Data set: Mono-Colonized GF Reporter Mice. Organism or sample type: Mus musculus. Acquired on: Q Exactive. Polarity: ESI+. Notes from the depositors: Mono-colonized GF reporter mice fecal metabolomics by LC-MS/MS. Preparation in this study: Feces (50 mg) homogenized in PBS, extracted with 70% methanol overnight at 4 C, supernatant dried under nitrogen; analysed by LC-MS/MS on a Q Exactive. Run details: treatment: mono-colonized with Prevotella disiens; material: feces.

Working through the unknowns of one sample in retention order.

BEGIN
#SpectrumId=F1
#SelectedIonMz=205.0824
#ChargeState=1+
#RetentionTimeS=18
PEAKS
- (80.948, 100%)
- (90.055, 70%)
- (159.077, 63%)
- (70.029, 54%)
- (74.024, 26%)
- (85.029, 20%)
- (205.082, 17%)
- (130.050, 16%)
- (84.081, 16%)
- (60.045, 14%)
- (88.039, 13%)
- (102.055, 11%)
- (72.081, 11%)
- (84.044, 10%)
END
Ion C7H13N2O5+, likely [M+H]+ of C7H12N2O5; structure open. Confidence 0.99.
Peak assignments: m/z 60.045 C2H6NO+ (C5H7NO4 lost) | m/z 70.029 C3H4NO+ (C4H9NO4 lost) | m/z 72.081 C4H10N+ (C3H3NO5 lost) | m/z 74.024 C2H4NO2+ (C5H9NO3 lost) | m/z 84.044 C4H6NO+ (C3H7NO4 lost) | m/z 84.081 C5H10N+ (C2H3NO5 lost) | m/z 85.029 C4H5O2+ (C3H8N2O3 lost) | m/z 88.039 C3H6NO2+ (C4H7NO3 lost) | m/z 90.055 C3H8NO2+ (C4H5NO3 lost) | m/z 102.055 C4H8NO2+ (C3H5NO3 lost) | m/z 130.050 C5H8NO3+ (C2H5NO2 lost) | m/z 159.077 C6H11N2O3+ (CH2O2 lost) | m/z 205.082 C7H13N2O5+ (precursor)
Chance of each structure for C7H12N2O5 [M+H]+: aspartylalanine, CC(NC(=O)C(N)CC(=O)O)C(=O)O: 17% | beta-aspartyl-alanine, CC(NC(=O)CC(N)C(=O)O)C(=O)O: 14% | none of these: 69%

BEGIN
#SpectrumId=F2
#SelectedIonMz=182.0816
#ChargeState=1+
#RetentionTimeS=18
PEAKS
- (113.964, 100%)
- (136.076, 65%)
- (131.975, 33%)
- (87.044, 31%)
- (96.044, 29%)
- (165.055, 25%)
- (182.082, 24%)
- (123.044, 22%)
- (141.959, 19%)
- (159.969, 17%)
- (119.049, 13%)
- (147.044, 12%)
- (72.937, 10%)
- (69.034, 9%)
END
[M+H]+ of C9H11NO3; best candidate, uncertain: Tyrosine, NC(Cc1ccc(O)cc1)C(=O)O. Confidence 0.66.
Peak assignments: m/z 69.034 C4H5O+ (C5H7NO2 lost) | m/z 87.044 C4H7O2+ (C5H5NO lost) | m/z 96.044 C5H6NO+ (C4H6O2 lost) | m/z 119.049 C8H7O+ (CH5NO2 lost) | m/z 123.044 C7H7O2+ (C2H5NO lost) | m/z 136.076 C8H10NO+ (CH2O2 lost) | m/z 147.044 C9H7O2+ (H2O + NH3 lost) | m/z 165.055 C9H9O3+ (NH3 lost) | m/z 182.082 C9H12NO3+ (precursor)
Chance of each structure for C9H11NO3 [M+H]+: Tyrosine, NC(Cc1ccc(O)cc1)C(=O)O: 66% | none of these: 34%

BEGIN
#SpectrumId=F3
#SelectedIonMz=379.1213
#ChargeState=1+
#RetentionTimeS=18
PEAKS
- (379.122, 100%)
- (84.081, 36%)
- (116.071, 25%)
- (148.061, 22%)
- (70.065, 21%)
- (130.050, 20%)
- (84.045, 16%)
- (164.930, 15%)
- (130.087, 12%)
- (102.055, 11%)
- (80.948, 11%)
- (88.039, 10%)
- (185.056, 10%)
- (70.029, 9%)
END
Low-mass fragments fit 130.050 C5H8NO3+, 116.071 C5H10NO2+, 102.055 C4H8NO2+, 88.039 C3H6NO2+, 84.081 C5H10N+, 84.045 C4H6NO+, 70.065 C4H8N+, 70.029 C3H4NO+. Commonly read as 84.081 (lysine or pipecolate immonium), 84.045 (glutamate or glutamine fragment), 70.065 (proline immonium), though other structures fit.
